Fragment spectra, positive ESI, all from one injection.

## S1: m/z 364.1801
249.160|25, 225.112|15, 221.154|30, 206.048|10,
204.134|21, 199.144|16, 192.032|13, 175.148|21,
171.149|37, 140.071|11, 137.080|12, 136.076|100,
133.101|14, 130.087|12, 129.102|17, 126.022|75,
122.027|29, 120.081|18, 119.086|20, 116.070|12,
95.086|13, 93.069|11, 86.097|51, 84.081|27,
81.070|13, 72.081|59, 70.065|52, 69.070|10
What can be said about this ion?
Small ions: 120.081 C8H10N+, 119.086 C9H11+, 116.070 C5H10NO2+, 95.086 C7H11+, 93.069 C7H9+, 86.097 C5H12N+, 84.081 C5H10N+, 81.070 C6H9+, 72.081 C4H10N+, 70.065 C4H8N+, 69.070 C5H9+. No confident formula. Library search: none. Retention 141 s.

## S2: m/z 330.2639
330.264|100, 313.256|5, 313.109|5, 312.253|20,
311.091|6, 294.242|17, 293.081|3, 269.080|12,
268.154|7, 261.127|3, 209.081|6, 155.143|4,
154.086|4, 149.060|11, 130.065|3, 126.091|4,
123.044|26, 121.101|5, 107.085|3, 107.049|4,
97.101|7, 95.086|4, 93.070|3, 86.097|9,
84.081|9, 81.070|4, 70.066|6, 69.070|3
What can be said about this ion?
Ion C18H36NO4+, likely [M+H]+ of C18H35NO4; structure open. Confidence 0.78. Retention 159 s.
Peak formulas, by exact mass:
69.070: C5H9+
70.066: C4H8N+
81.070: C6H9+
84.081: C5H10N+
86.097: C5H12N+
93.070: C7H9+
95.086: C7H11+
97.101: C7H13+
107.049: C7H7O+
107.085: C8H11+
123.044: C7H7O2+
126.091: C7H12NO+
130.065: C9H8N+
149.060: C9H9O2+
154.086: C8H12NO2+
155.143: C10H19O+
294.242: C18H32NO2+
312.253: C18H34NO3+
330.264: C18H36NO4+ (precursor)

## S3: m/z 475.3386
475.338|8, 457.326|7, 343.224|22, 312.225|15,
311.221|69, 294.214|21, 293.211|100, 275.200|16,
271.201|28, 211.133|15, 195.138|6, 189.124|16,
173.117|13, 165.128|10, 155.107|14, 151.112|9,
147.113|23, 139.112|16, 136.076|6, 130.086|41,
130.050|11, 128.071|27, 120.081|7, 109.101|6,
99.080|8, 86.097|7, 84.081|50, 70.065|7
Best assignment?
Ion formula probably C24H47N2O7+. Confidence 0.59. Retention 175 s.
Peak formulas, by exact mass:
70.065: C4H8N+
84.081: C5H10N+
86.097: C5H12N+
99.080: C6H11O+
109.101: C8H13+
120.081: C8H10N+
128.071: C6H10NO2+
130.050: C5H8NO3+
130.086: C6H12NO2+
136.076: C8H10NO+
139.112: C9H15O+
147.113: C6H15N2O2+
151.112: C10H15O+
155.107: C9H15O2+
165.128: C11H17O+
173.117: C9H17O3+
189.124: C8H17N2O3+
195.138: C12H19O2+
211.133: C12H19O3+
271.201: C14H27N2O3+
311.221: C18H31O4+
343.224: C17H31N2O5+
457.326: C24H45N2O6+
475.338: C24H47N2O7+ (precursor)

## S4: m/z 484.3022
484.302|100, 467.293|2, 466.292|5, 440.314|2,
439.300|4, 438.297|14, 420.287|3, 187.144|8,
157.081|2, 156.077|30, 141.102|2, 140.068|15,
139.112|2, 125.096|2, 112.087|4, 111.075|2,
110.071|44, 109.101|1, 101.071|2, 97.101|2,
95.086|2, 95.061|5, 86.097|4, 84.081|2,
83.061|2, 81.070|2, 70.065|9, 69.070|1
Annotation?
Ion formula probably C24H42N3O7+. Likely class: Carboxylic acids and derivatives. A better scan would help confirm this. Confidence 0.73. Retention 179 s.
Peak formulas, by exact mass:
70.065: C4H8N+
81.070: C6H9+
83.061: C4H7N2+
86.097: C5H12N+
95.061: C5H7N2+
97.101: C7H13+
101.071: C4H9N2O+
110.071: C5H8N3+
112.087: C5H10N3+
139.112: C9H15O+
141.102: C7H13N2O+
156.077: C6H10N3O2+
187.144: C9H19N2O2+
420.287: C23H38N3O4+
438.297: C23H40N3O5+
440.314: C23H42N3O5+
466.292: C24H40N3O6+
484.302: C24H42N3O7+ (precursor)

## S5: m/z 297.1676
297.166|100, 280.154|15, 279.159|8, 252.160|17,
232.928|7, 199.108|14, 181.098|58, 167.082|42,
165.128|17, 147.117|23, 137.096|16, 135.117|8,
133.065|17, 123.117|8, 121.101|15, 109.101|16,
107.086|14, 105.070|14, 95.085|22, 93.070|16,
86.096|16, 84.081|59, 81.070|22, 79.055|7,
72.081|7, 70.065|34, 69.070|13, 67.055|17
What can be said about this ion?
Losses from the precursor: H2O to 279.159. Small ions: 147.117 C11H15+, 135.117 C10H15+, 123.117 C9H15+, 109.101 C8H13+, 107.086 C8H11+, 105.070 C8H9+, 95.085 C7H11+, 93.070 C7H9+, 86.096 C5H12N+, 84.081 C5H10N+, 81.070 C6H9+, 79.055 C6H7+, 72.081 C4H10N+, 70.065 C4H8N+, 69.070 C5H9+, 67.055 C5H7+. No confident formula. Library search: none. Retention 186 s.

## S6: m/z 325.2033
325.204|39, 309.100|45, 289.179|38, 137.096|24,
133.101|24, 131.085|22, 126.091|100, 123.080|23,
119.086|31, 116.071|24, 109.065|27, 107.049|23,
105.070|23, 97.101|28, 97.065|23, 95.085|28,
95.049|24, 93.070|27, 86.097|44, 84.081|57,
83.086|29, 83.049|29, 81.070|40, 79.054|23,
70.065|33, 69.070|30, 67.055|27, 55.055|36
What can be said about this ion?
Small ions: 131.085 C10H11+, 119.086 C9H11+, 116.071 C5H10NO2+, 105.070 C8H9+, 97.101 C7H13+, 95.085 C7H11+, 93.070 C7H9+, 86.097 C5H12N+, 84.081 C5H10N+, 83.086 C6H11+, 81.070 C6H9+, 79.054 C6H7+, 70.065 C4H8N+, 69.070 C5H9+, 67.055 C5H7+, 55.055 C4H7+. No confident formula. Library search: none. Retention 146 s.

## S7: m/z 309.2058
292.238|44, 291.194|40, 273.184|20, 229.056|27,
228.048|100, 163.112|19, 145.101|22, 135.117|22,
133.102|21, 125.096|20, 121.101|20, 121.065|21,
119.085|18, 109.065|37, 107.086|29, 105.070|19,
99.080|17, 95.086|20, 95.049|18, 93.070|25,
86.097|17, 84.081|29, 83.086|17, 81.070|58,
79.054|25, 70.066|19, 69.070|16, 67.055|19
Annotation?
Losses from the precursor: H2O to 291.194, 2 H2O to 273.184. Small ions: 145.101 C11H13+, 135.117 C10H15+, 119.085 C9H11+, 107.086 C8H11+, 105.070 C8H9+, 95.086 C7H11+, 93.070 C7H9+, 86.097 C5H12N+, 84.081 C5H10N+, 83.086 C6H11+, 81.070 C6H9+, 79.054 C6H7+, 70.066 C4H8N+, 69.070 C5H9+, 67.055 C5H7+. No confident formula. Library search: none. Retention 164 s.

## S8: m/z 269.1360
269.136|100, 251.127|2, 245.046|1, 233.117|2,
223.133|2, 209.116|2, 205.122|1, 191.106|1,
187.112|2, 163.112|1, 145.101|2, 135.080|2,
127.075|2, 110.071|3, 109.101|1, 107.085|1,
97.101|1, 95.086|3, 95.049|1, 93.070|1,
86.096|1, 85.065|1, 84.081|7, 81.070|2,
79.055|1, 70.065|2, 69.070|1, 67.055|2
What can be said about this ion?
Losses from the precursor: H2O to 251.127, C2H4O2 to 209.116. Small ions: 145.101 C11H13+, 109.101 C8H13+, 107.085 C8H11+, 97.101 C7H13+, 95.086 C7H11+, 93.070 C7H9+, 86.096 C5H12N+, 84.081 C5H10N+, 81.070 C6H9+, 79.055 C6H7+, 70.065 C4H8N+, 69.070 C5H9+, 67.055 C5H7+. No confident formula. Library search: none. Retention 149 s.

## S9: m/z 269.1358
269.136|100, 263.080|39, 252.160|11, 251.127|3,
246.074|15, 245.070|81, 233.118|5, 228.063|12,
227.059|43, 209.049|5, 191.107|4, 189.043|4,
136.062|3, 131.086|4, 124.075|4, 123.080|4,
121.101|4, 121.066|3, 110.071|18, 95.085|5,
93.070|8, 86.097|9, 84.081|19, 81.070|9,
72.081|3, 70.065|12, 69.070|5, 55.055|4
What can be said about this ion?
Small ions: 131.086 C10H11+, 95.085 C7H11+, 93.070 C7H9+, 86.097 C5H12N+, 84.081 C5H10N+, 81.070 C6H9+, 70.065 C4H8N+, 69.070 C5H9+. No confident formula. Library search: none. Retention 165 s.

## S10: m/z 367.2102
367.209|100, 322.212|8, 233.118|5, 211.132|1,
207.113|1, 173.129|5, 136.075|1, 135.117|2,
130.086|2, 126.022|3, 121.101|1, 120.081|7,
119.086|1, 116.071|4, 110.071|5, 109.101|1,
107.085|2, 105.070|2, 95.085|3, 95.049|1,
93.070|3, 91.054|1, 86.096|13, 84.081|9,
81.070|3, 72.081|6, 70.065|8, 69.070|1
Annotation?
Small ions: 135.117 C10H15+, 120.081 C8H10N+, 119.086 C9H11+, 116.071 C5H10NO2+, 107.085 C8H11+, 105.070 C8H9+, 95.085 C7H11+, 93.070 C7H9+, 91.054 C7H7+, 86.096 C5H12N+, 84.081 C5H10N+, 81.070 C6H9+, 72.081 C4H10N+, 70.065 C4H8N+, 69.070 C5H9+. No confident formula. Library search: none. Retention 147 s.

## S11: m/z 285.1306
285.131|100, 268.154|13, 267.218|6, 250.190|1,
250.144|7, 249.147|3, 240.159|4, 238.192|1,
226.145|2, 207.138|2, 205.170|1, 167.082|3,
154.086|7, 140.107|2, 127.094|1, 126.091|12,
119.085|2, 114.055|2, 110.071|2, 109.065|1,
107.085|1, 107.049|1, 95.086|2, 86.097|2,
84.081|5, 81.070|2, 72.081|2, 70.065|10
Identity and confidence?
Small ions: 119.085 C9H11+, 114.055 C5H8NO2+, 107.085 C8H11+, 95.086 C7H11+, 86.097 C5H12N+, 84.081 C5H10N+, 81.070 C6H9+, 72.081 C4H10N+, 70.065 C4H8N+. No confident formula. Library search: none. Retention 159 s.

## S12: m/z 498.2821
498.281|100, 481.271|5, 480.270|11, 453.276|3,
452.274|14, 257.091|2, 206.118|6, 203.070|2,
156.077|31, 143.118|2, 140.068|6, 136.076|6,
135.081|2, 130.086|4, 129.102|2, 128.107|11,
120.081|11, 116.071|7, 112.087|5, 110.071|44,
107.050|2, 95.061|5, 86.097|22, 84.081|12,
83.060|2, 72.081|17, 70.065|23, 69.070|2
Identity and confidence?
Losses from the precursor: H2O to 480.270. Small ions: 120.081 C8H10N+, 116.071 C5H10NO2+, 95.061 C5H7N2+, 86.097 C5H12N+, 84.081 C5H10N+, 72.081 C4H10N+, 70.065 C4H8N+. Candidate ion formulas, none certain: C24H40N3O8+ 0.48. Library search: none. Retention 145 s.

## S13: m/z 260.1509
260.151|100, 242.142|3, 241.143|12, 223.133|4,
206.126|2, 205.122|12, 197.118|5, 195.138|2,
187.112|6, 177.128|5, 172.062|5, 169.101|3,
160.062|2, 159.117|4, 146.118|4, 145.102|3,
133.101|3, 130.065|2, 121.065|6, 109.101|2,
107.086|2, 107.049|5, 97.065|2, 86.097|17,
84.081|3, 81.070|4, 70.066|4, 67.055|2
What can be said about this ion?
Ion formula probably C12H22NO5+. A better scan would help confirm this. Confidence 0.55. Retention 154 s.
Peak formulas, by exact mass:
67.055: C5H7+
81.070: C6H9+
97.065: C6H9O+
107.049: C7H7O+
107.086: C8H11+
109.101: C8H13+
121.065: C8H9O+
145.102: C11H13+
197.118: C11H17O3+
260.151: C12H22NO5+ (precursor)

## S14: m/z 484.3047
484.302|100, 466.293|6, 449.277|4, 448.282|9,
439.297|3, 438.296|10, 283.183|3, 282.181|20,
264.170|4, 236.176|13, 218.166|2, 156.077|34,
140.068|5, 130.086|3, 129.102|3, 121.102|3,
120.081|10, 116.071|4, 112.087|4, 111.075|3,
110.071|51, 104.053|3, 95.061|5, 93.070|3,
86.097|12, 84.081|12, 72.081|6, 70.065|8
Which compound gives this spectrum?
Ion formula probably C24H42N3O7+. Confidence 0.62. Retention 158 s.
Peak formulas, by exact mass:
70.065: C4H8N+
72.081: C4H10N+
84.081: C5H10N+
86.097: C5H12N+
93.070: C7H9+
95.061: C5H7N2+
110.071: C5H8N3+
112.087: C5H10N3+
116.071: C5H10NO2+
120.081: C8H10N+
129.102: C6H13N2O+
130.086: C6H12NO2+
156.077: C6H10N3O2+
218.166: C13H20N3+
236.176: C13H22N3O+
264.170: C14H22N3O2+
282.181: C14H24N3O3+
438.296: C23H40N3O5+
448.282: C24H38N3O5+
466.293: C24H40N3O6+
484.302: C24H42N3O7+ (precursor)

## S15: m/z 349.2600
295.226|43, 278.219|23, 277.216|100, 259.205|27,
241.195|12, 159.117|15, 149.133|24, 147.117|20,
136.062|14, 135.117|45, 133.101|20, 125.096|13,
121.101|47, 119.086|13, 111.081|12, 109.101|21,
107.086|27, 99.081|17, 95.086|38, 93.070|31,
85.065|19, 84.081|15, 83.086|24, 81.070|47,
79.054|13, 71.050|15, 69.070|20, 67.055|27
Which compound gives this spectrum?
Small ions: 159.117 C12H15+, 149.133 C11H17+, 147.117 C11H15+, 135.117 C10H15+, 119.086 C9H11+, 109.101 C8H13+, 107.086 C8H11+, 95.086 C7H11+, 93.070 C7H9+, 84.081 C5H10N+, 83.086 C6H11+, 81.070 C6H9+, 79.054 C6H7+, 69.070 C5H9+, 67.055 C5H7+. No confident formula. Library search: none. Retention 179 s.

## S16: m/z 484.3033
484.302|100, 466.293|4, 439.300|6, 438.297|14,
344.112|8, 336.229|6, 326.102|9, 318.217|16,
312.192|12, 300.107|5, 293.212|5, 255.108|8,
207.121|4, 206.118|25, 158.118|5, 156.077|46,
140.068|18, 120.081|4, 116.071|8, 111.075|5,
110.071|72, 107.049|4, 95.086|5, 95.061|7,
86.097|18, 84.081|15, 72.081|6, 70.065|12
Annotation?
Ion C24H42N3O7+, likely [M+H]+ of C24H41N3O7; structure open. Likely class: Carboxylic acids and derivatives. A better scan would help confirm this. Confidence 0.71. Retention 169 s.
Peak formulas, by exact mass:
70.065: C4H8N+
72.081: C4H10N+
84.081: C5H10N+
86.097: C5H12N+
95.061: C5H7N2+
95.086: C7H11+
107.049: C7H7O+
110.071: C5H8N3+
116.071: C5H10NO2+
120.081: C8H10N+
156.077: C6H10N3O2+
158.118: C8H16NO2+
206.118: C12H16NO2+
293.212: C18H29O3+
300.107: C13H18NO7+
312.192: C15H26N3O4+
318.217: C18H28N3O2+
336.229: C18H30N3O3+
438.297: C23H40N3O5+
466.293: C24H40N3O6+
484.302: C24H42N3O7+ (precursor)

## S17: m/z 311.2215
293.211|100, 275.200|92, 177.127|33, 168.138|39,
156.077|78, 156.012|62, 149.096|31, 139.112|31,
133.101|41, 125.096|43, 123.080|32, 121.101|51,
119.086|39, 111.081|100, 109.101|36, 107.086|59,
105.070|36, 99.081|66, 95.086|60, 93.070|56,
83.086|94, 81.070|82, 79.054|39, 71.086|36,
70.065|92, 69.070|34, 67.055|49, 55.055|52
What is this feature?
Losses from the precursor: H2O to 293.211, 2 H2O to 275.200. Small ions: 119.086 C9H11+, 109.101 C8H13+, 107.086 C8H11+, 105.070 C8H9+, 95.086 C7H11+, 93.070 C7H9+, 83.086 C6H11+, 81.070 C6H9+, 79.054 C6H7+, 71.086 C5H11+, 70.065 C4H8N+, 69.070 C5H9+, 67.055 C5H7+, 55.055 C4H7+. No confident formula. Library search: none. Retention 186 s.

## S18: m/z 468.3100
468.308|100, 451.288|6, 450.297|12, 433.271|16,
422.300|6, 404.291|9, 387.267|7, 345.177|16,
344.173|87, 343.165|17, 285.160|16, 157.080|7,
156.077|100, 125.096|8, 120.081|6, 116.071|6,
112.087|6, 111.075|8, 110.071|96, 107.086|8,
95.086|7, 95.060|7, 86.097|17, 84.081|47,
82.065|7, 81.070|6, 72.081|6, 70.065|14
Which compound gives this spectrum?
Ion formula probably C24H42N3O6+. A better scan would help confirm this. Confidence 0.60. Retention 181 s.
Peak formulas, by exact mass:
70.065: C4H8N+
72.081: C4H10N+
81.070: C6H9+
82.065: C5H8N+
84.081: C5H10N+
86.097: C5H12N+
95.060: C5H7N2+
95.086: C7H11+
107.086: C8H11+
110.071: C5H8N3+
112.087: C5H10N3+
116.071: C5H10NO2+
120.081: C8H10N+
125.096: C8H13O+
156.077: C6H10N3O2+
387.267: C23H35N2O3+
404.291: C23H38N3O3+
422.300: C23H40N3O4+
433.271: C24H37N2O5+
450.297: C24H40N3O5+
468.308: C24H42N3O6+ (precursor)

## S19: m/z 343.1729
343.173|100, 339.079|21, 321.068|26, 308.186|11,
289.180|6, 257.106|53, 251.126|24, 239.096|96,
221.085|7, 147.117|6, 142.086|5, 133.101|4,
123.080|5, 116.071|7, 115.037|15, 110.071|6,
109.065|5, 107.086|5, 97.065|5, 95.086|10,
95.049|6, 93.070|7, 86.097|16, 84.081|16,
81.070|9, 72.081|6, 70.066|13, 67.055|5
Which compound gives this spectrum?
Small ions: 147.117 C11H15+, 116.071 C5H10NO2+, 95.086 C7H11+, 93.070 C7H9+, 86.097 C5H12N+, 84.081 C5H10N+, 81.070 C6H9+, 72.081 C4H10N+, 70.066 C4H8N+. No confident formula. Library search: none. Retention 160 s.

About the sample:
Sample origin: Mus musculus
Acquired on: Q Exactive
Study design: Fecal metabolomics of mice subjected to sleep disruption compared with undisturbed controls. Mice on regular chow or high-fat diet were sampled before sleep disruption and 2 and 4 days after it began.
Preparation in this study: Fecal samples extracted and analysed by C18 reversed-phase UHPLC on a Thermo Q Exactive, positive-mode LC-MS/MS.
Sample metadata: latitude and longitude as deposited: 42.06 N, 87.67 W; time: before sleep disruption; method: C18 RP UHPLC, Q Exactive, positive mode; treatment: sleep disruption; medium: regular chow diet; strain: C57BL/6N; material: feces
Dataset: ONR MouseStudy
Keywords: Sleep Disruption
